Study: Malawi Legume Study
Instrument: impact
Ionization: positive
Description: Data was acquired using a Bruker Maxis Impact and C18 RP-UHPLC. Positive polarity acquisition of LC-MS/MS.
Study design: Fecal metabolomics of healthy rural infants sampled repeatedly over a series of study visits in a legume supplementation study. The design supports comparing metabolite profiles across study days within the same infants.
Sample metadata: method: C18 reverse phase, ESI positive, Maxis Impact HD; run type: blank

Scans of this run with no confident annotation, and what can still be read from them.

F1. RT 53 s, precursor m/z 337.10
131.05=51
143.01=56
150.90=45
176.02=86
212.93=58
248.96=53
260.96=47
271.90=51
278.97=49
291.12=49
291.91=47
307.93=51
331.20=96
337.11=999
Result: Tentative composition C18H18NaO5+. This ion alone may not settle the call.

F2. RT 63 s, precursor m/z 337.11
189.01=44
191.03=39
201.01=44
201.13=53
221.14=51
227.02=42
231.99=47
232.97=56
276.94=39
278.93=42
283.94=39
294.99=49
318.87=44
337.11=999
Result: Tentative composition C20H17O5+. This spectrum alone may not be enough to confirm it.

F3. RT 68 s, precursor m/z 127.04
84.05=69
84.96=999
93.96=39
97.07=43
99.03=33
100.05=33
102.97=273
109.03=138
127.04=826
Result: Tentative composition C6H7O3+. A better scan would help confirm this.

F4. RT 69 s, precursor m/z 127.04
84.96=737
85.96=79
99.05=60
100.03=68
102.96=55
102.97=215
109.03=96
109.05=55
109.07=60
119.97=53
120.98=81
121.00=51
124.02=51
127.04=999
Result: Likely inorganic or metal-containing ion. A better scan would help confirm this. (p = 0.55)

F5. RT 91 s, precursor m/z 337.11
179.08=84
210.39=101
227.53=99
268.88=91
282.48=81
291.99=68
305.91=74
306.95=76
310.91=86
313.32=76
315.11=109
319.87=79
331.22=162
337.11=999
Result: Tentative composition C18H18NaO5+. This ion alone may not settle the call.

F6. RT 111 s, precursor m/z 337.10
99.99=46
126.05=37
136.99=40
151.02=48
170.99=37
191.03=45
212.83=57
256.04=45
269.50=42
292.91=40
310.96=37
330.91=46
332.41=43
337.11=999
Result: Tentative composition C18H18NaO5+. This ion alone may not settle the call.

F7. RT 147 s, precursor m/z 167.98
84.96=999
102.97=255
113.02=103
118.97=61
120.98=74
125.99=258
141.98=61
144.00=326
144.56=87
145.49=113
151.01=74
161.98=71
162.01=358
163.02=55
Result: Likely inorganic or metal-containing ion. A better scan would help confirm this. (p = 0.71)

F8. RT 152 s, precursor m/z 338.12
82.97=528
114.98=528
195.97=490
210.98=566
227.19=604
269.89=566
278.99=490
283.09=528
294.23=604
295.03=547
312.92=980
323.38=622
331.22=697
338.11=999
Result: Tentative composition C23H16NO2+. May be an in-source fragment.

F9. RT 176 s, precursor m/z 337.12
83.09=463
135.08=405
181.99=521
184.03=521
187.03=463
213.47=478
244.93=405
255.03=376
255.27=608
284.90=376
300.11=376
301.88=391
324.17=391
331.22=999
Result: Tentative composition C13H21O10+. May be an in-source fragment.

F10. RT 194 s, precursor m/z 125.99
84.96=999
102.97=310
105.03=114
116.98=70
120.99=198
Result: Likely iron adduct ion: FeC3H6N2+. A better scan would help confirm this. (p = 0.69)

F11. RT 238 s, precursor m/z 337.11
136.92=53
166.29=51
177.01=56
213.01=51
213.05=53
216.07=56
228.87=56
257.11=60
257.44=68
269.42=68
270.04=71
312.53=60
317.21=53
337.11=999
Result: Tentative composition C18H18NaO5+. This ion alone may not settle the call.

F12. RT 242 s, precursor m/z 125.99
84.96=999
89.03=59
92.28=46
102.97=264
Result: Likely calcium adduct ion: CaC3H4NO2+. A better scan would help confirm this. (p = 0.79)

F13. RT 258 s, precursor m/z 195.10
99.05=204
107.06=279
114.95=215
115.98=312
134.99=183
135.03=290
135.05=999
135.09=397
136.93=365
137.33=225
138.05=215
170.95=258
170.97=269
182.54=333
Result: Tentative composition C11H15O3+. A better scan would help confirm this.

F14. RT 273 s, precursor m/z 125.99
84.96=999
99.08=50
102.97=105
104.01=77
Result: Likely iron adduct ion: FeC3H6N2+. A better scan would help confirm this. (p = 0.70)

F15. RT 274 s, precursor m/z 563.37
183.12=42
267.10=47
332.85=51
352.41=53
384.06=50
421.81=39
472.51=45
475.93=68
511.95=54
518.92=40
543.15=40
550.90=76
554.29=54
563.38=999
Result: Ion formula C27H56NaO10+; adduct and structure open. This ion alone may not settle the call.

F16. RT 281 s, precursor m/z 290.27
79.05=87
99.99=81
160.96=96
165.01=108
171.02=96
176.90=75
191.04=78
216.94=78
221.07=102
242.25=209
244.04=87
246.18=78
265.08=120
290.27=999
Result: Tentative composition C16H36NO3+. A better scan would help confirm this.

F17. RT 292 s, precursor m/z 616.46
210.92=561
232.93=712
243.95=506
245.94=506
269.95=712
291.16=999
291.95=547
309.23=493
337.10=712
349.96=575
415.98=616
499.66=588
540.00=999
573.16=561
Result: Tentative composition C30H66NO11+. A better scan would help confirm this.

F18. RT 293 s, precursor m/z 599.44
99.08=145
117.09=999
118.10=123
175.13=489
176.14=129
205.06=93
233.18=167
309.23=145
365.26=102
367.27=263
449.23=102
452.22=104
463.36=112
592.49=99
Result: Tentatively PPG (10), CC(O)COC(C)COC(C)COC(C)COC(C)COC(C)COC(C)COC(C)COC(C)COC(C)CO (C30H62O11, [M+H]+). A better scan would help confirm this. (p = 0.57).
Ranked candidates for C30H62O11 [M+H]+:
PPG (10), CC(O)COC(C)COC(C)COC(C)COC(C)COC(C)COC(C)COC(C)COC(C)COC(C)CO 57%
CC(O)COC(C)COC(C)COC(C)COC(C)COCC(C)OCC(C)OCC(C)OCC(C)OCC(C)O 14%
something else 29%

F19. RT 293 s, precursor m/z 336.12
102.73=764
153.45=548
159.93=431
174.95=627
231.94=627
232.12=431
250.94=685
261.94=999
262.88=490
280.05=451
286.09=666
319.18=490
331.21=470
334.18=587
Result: Ion formula C18H19NNaO4+; adduct and structure open. This ion alone may not settle the call.

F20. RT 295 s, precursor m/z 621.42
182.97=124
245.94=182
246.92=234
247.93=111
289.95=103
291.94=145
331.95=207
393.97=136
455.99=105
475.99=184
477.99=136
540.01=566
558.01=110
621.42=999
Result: Ion formula C30H62NaO11+; adduct and structure open. This ion alone may not settle the call.

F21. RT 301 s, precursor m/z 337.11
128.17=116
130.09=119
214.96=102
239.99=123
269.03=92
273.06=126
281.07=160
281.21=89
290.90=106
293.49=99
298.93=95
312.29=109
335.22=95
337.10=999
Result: Ion formula C20H17O5+; adduct and structure open. A better scan would help confirm this.

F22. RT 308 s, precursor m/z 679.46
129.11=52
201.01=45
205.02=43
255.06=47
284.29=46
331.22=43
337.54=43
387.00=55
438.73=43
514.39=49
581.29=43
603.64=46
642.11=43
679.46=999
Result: Tentative composition C33H68NaO12+. This ion alone may not settle the call.

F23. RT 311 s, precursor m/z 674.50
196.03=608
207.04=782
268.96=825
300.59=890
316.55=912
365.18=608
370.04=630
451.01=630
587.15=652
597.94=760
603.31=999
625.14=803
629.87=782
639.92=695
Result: Tentative composition C33H72NO12+. A better scan would help confirm this.

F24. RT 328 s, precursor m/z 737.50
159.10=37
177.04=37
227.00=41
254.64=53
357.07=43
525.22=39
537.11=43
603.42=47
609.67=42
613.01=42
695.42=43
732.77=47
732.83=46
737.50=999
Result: Ion formula C36H74NaO13+; adduct and structure open. This ion alone may not settle the call.

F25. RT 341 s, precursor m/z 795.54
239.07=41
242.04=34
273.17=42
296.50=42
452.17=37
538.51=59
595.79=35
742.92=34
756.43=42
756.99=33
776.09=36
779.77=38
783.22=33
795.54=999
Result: Tentative composition C39H80NaO14+. This ion alone may not settle the call.

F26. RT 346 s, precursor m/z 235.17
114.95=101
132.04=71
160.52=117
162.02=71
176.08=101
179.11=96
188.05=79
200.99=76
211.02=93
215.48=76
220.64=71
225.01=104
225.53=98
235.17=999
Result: Tentative composition C15H23O2+. A better scan would help confirm this.

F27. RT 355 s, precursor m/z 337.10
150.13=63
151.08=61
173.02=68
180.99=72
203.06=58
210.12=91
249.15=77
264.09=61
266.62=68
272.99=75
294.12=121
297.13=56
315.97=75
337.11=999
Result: Tentative composition C18H18NaO5+. This ion alone may not settle the call.

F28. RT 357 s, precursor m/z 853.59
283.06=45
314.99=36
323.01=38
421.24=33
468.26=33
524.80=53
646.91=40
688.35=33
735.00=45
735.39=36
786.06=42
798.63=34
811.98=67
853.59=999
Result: Ion formula C42H86NaO15+; adduct and structure open. This ion alone may not settle the call.

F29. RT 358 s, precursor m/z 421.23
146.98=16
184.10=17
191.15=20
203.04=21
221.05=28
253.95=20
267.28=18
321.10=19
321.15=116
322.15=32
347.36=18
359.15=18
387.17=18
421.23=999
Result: Ion formula C18H39NaO7P+; adduct and structure open. A better scan would help confirm this.
